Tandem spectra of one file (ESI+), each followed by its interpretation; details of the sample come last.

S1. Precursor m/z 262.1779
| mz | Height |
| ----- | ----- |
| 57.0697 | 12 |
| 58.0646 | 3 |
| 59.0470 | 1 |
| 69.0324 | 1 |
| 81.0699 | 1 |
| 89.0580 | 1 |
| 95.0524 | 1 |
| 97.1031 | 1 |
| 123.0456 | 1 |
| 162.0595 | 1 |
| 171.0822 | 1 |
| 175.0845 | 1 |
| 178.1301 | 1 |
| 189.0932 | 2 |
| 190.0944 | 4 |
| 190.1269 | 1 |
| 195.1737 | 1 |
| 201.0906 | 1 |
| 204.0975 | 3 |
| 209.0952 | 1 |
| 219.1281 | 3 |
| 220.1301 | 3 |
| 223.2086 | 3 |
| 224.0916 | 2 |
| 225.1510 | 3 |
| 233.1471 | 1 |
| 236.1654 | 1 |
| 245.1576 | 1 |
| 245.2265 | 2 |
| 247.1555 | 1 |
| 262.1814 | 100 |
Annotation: Composition C16H24NO2+; not identified further. Elutes at 1781 s.

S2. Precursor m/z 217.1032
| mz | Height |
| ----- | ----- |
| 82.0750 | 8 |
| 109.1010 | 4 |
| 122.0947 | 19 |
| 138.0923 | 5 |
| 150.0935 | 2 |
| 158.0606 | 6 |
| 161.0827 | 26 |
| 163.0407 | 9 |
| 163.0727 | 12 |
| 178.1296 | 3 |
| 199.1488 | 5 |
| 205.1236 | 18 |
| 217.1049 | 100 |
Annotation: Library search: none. No formula scored well. Neutral losses: 3 H2O to 163.0727. Elutes at 1770 s.

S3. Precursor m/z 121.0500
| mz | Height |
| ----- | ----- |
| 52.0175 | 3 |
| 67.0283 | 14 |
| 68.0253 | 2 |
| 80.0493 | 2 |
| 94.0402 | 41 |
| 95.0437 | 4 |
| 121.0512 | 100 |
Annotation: [M+H]+ of C5H4N4, probably Purine, c1ncc2nc[nH]c2n1. (p = 0.84). Elutes at 1732 s.
Chance of each structure for C5H4N4 [M+H]+: Purine, c1ncc2nc[nH]c2n1, p=84%; none of these, p=16%
Peak assignments: 52.0175 C3H2N+; 67.0283 C3H3N2+; 94.0402 C4H4N3+; 121.0512 C5H5N4+ precursor

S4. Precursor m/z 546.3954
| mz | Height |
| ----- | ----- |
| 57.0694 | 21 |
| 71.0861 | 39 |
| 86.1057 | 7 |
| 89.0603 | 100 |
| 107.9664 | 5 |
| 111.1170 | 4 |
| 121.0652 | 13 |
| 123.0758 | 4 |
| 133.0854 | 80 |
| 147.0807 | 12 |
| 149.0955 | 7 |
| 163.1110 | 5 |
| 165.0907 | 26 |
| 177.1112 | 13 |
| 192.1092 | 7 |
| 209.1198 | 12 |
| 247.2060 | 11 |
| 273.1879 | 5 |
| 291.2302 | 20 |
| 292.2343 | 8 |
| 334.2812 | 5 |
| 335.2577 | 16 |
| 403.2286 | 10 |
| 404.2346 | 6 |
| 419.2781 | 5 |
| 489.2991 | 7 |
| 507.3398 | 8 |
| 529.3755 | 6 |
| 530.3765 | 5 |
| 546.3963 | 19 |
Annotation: [M+NH4]+ of C29H52O8; a weak lead is CCCCCCCCCc1ccc(OCCOCCOCCOCCOCCOCCOCCO)cc1 or something close to it. Class: Benzene and substituted derivatives. (p = 0.51). Elutes at 1748 s.
Chance of each structure for C29H52O8 [M+NH4]+: CCCCCCCCCc1ccc(OCCOCCOCCOCCOCCOCCOCCO)cc1, p=21%; CCCCCCC(C)(C)c1ccc(OCCOCCOCCOCCOCCOCCOCCO)cc1, p=18%; none of these, p=61%
Peak assignments: 57.0694 C4H9+; 71.0861 C5H11+; 111.1170 C8H15+; 121.0652 C8H9O+; 147.0807 C10H11O+; 149.0955 C10H13O+; 163.1110 C11H15O+; 165.0907 C10H13O2+; 209.1198 C15H15N+•; 247.2060 C17H27O+; 529.3755 C29H53O8+; 546.3963 C29H56NO8+ precursor

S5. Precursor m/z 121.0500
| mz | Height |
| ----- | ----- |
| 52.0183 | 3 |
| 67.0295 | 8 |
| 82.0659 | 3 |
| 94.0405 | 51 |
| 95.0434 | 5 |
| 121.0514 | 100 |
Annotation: [M+H]+ of C5H4N4, probably Purine, c1ncc2nc[nH]c2n1. (p = 0.84). Elutes at 1762 s.
Chance of each structure for C5H4N4 [M+H]+: Purine, c1ncc2nc[nH]c2n1, p=84%; none of these, p=16%
Peak assignments: 52.0183 C3H2N+; 67.0295 C3H3N2+; 94.0405 C4H4N3+; 121.0514 C5H5N4+ precursor

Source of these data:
Species: Streptomyces sp.
Sample: strain: CBMAI 2043; medium: GYM; material: culture broth; extract: XAD resin adsorption
Title: Endophytic Streptomyces sp. CBMAI 2043
MassIVE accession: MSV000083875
